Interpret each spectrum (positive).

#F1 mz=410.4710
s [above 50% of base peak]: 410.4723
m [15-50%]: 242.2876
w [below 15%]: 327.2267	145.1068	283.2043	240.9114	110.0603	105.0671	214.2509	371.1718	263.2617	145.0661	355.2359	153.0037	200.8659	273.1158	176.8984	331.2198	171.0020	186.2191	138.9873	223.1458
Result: Tentative composition C28H60N+. This scan alone may not settle the call. RT = 8.7 min

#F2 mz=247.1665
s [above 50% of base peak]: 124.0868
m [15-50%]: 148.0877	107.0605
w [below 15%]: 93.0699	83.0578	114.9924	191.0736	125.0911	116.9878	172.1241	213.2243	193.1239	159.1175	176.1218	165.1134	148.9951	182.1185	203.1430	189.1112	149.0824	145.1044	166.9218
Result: Tentative composition C12H19N6+. This scan alone may not settle the call. Confidence 0.85. RT = 8.7 min.
Peak formulas, by exact mass: 165.1134 = C8H13N4+ | 149.0824 = C7H9N4+ | 148.0877 = C8H10N3+ | 124.0868 = C6H10N3+ | 107.0605 = C6H7N2+ | 93.0699 = C7H9+

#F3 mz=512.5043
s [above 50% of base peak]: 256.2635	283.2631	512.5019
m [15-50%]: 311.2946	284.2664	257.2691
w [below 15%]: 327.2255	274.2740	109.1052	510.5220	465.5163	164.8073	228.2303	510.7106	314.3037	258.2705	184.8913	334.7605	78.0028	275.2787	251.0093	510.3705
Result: Ion formula C32H66NO3+; adduct and structure open. This scan alone may not settle the call. Confidence 0.91. RT = 9.1 min.
Peak formulas, by exact mass: 512.5019 = C32H66NO3+ precursor | 314.3037 = C19H40NO2+ | 311.2946 = C20H39O2+ | 283.2631 = C18H35O2+ | 274.2740 = C16H36NO2+ | 256.2635 = C16H34NO+

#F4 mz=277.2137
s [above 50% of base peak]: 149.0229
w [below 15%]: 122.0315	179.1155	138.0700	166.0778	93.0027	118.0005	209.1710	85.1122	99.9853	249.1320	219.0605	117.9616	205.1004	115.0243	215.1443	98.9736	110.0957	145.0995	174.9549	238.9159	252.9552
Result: Tentative composition C16H30NaO2+. Another ion of the same compound would help confirm this. Some main peaks are unassigned, so the spectrum may be mixed. RT = 7.7 min

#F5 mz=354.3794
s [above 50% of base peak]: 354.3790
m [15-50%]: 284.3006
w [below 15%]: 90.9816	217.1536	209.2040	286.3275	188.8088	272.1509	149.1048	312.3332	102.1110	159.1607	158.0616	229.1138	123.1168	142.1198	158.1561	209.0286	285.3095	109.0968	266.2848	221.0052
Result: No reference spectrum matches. No formula scored well. Neutral losses: C3H6 to 312.3332. Low-mass fragments fit 123.1168 C9H15+. RT = 9.5 min

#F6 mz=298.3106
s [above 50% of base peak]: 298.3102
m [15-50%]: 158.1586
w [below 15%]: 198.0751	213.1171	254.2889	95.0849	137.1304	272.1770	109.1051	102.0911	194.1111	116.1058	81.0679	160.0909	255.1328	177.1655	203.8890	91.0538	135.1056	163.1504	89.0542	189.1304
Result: Tentative composition C19H40NO+. RT = 8.8 min

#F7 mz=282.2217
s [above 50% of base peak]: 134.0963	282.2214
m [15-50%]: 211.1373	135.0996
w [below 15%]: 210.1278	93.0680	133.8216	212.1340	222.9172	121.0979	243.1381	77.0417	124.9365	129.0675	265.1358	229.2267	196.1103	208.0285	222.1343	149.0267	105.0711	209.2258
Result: Ion C20H28N+, likely [M+H]+ of C20H27N; structure open. Confidence 0.88. RT = 8.3 min.
Possible structures for C20H27N [M+H]+ (probability): DBDPA, CC(C)(C)c1ccc(Nc2ccc(C(C)(C)C)cc2)cc1: 30% | N-phenyl-4-(2,4,4-trimethylpentan-2-yl)aniline, CC(C)(C)CC(C)(C)c1ccc(Nc2ccccc2)cc1: 29% | something else: 41%
Peak formulas, by exact mass: 282.2214 = C20H28N+ precursor | 210.1278 = C15H16N+ | 134.0963 = C9H12N+

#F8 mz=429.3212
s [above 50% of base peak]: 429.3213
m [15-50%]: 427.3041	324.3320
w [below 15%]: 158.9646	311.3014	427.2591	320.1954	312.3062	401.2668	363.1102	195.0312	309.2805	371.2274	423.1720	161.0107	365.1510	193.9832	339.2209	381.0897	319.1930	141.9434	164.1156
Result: Tentative composition C24H45O6+. RT = 13.9 min

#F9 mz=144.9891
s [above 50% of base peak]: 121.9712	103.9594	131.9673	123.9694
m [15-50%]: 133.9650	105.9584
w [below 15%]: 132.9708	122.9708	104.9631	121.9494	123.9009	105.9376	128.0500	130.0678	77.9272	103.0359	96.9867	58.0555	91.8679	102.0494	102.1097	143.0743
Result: Likely inorganic or metal-containing ion. Confidence 0.80. RT = 14.0 min

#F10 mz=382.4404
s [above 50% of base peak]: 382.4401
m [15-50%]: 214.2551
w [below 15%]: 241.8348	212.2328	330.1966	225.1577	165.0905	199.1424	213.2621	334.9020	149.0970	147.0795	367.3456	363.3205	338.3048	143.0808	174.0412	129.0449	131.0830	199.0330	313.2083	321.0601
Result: Tentative composition C26H56N+. This scan alone may not settle the call. RT = 8.3 min

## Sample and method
Instrument: maXis
Study design: Bacterial isolates from the International Space Station were extracted with 50% methanol and profiled by C18 LC-MS/MS in positive mode. The study pairs metabolomic data with metagenomes of each isolate. Runs include isolate samples, solvent and resuspension buffer blanks.
Run details: run type: blank; method: C18 reversed phase, positive mode, maXis Impact
Project: Metabolome vs Metagenome Project
MassIVE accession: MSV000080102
